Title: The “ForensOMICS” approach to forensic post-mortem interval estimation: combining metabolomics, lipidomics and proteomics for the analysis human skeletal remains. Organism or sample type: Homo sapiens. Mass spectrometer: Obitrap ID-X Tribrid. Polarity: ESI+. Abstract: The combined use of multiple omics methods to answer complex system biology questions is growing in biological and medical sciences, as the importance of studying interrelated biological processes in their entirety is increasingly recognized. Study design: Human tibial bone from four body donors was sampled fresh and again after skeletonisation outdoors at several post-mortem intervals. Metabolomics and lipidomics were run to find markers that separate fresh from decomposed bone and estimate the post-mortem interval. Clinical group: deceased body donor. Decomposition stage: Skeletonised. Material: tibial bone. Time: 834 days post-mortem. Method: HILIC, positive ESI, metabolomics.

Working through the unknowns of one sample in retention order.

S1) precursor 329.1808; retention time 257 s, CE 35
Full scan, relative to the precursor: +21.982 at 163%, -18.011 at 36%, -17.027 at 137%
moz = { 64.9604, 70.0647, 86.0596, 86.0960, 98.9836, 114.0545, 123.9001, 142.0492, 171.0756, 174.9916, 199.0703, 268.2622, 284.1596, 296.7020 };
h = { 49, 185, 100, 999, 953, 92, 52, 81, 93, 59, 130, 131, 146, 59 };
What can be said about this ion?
Tentative composition C14H25N4O5+. This ion alone may not settle the call.
Peaks:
  284.1596 = C13H22N3O4+ (loss of CH3NO)
  199.0703 = C8H11N2O4+
  171.0756 = C7H11N2O3+
  142.0492 = C6H8NO3+
  114.0545 = C5H8NO2+
  86.0960 = C5H12N+
  86.0596 = C4H8NO+
  70.0647 = C4H8N+

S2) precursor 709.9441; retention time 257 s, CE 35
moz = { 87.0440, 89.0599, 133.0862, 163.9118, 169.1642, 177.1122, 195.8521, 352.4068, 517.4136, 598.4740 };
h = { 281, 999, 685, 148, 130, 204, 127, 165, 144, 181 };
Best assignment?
Formula: undetermined. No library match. The spectrum may be mixed.

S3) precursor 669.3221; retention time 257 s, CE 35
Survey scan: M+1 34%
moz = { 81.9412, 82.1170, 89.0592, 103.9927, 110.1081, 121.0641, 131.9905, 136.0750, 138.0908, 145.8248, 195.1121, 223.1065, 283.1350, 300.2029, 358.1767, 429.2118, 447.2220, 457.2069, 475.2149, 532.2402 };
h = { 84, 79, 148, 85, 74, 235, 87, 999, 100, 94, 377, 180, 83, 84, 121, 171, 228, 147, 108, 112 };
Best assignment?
Tentative composition C33H45N6O9+.
Structure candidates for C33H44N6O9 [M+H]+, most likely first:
  CC(C)CC(NC(=O)C1CCC(=O)N1)C(=O)NC(CO)C(=O)NC(Cc1ccc(O)cc1)C(=O)NCC(=O)NCCc1ccc(O)cc1 (in silico) 0.15
  other 0.85
Peaks:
  532.2402 = C30H34N3O6+
  475.2149 = C23H31N4O7+
  447.2220 = C22H31N4O6+
  429.2118 = C22H29N4O5+
  283.1350 = C7H19N6O6+
  223.1065 = C11H15N2O3+
  195.1121 = C10H15N2O2+
  138.0908 = C8H12NO+
  136.0750 = C8H10NO+
  121.0641 = C8H9O+

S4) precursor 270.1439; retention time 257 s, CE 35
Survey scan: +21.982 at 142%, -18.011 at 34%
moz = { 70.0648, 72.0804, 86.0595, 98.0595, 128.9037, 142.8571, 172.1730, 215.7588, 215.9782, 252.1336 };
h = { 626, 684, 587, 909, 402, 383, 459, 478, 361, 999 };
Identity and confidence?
Tentative composition C12H20N3O4+.
Structure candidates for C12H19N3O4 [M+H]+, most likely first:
  Pro-Pro-Gly, O=C(O)CNC(=O)C1CCCN1C(=O)C1CCCN1 0.42
  other 0.58
Peaks:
  252.1336 = C12H18N3O3+ (loss of H2O)
  98.0595 = C5H8NO+
  86.0595 = C4H8NO+
  72.0804 = C4H10N+
  70.0648 = C4H8N+

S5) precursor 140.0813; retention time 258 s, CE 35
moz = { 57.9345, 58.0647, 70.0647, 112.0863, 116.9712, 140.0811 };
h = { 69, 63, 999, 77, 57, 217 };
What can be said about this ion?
C6H10N3O+; most likely C6H9N3O as [M+H]+. No structure assigned.
Peaks:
  140.0811 = C6H10N3O+ (precursor)
  112.0863 = C5H10N3+ (loss of CO)
  70.0647 = C4H8N+ (loss of C2H2N2O)
  58.0647 = C3H8N+ (loss of C3H2N2O)

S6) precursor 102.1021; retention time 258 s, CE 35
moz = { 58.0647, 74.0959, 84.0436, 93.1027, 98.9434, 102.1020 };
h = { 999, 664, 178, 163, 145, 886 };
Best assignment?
C4H12N3+; most likely C4H11N3 as [M+H]+. No structure assigned. The spectrum may be mixed.

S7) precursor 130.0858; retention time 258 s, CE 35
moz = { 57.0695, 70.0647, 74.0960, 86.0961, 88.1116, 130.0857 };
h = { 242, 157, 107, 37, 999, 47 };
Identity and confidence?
C6H12NO2+; most likely C6H11NO2 as [M+H]+. No structure assigned. The spectrum may be mixed.

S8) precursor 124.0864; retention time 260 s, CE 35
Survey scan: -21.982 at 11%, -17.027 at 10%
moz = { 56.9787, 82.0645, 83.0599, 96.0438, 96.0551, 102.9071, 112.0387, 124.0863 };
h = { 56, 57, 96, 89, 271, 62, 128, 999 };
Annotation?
The ion is C6H10N3+. A better scan would help confirm this.
Peaks:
  124.0863 = C6H10N3+ (precursor)
  96.0551 = C4H6N3+ (loss of C2H4)
  83.0599 = C4H7N2+ (loss of C2H3N)
  82.0645 = C5H8N+ (loss of CH2N2)

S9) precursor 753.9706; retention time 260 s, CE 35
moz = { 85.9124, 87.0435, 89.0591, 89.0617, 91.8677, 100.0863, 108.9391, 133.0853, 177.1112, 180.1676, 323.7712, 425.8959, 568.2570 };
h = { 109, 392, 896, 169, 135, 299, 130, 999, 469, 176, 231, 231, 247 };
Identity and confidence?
Formula: undetermined. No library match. The spectrum may be mixed.

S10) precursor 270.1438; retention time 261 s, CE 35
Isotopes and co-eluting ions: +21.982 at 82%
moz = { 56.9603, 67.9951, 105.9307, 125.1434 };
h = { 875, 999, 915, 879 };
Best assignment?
Tentative composition C12H20N3O4+. A better scan would help confirm this. Much of the strong signal is not assigned to this ion.

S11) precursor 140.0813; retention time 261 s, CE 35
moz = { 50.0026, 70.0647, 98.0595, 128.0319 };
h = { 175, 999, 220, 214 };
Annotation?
C6H10N3O+; most likely C6H9N3O as [M+H]+. No structure assigned. The spectrum may be mixed.
Peaks:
  98.0595 = C5H8NO+ (loss of CH2N2)
  70.0647 = C4H8N+ (loss of C2H2N2O)
  50.0026 = C3N+ (loss of C3H10N2O)

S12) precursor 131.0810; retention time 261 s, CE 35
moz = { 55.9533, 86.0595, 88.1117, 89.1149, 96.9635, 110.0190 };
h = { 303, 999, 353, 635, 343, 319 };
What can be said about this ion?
C5H11N2O2+; most likely C5H10N2O2 as [M+H]+. No structure assigned. The spectrum may be mixed.

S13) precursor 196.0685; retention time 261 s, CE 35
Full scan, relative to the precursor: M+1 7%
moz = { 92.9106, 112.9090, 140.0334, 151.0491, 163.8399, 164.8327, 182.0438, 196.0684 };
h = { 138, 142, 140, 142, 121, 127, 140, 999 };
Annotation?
The ion is C6H11N3NaO3+. This ion alone may not settle the call.

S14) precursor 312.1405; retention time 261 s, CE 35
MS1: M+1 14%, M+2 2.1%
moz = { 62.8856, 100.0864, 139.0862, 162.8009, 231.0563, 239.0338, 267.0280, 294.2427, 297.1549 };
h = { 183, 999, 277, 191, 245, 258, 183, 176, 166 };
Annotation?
Formula: undetermined. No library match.

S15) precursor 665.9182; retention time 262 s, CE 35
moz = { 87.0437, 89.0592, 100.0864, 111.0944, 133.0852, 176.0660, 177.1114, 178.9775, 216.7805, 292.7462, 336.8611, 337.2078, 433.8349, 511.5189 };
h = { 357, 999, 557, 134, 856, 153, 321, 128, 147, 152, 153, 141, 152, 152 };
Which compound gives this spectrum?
Formula: undetermined. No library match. The spectrum may be mixed.

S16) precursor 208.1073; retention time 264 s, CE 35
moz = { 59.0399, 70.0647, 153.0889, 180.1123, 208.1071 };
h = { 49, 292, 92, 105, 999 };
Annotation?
C10H14N3O2+; most likely C10H13N3O2 as [M+H]+. No structure assigned.
Peaks:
  208.1071 = C10H14N3O2+ (precursor)
  180.1123 = C9H14N3O+ (loss of CO)
  153.0889 = C7H11N3O+•
  70.0647 = C4H8N+
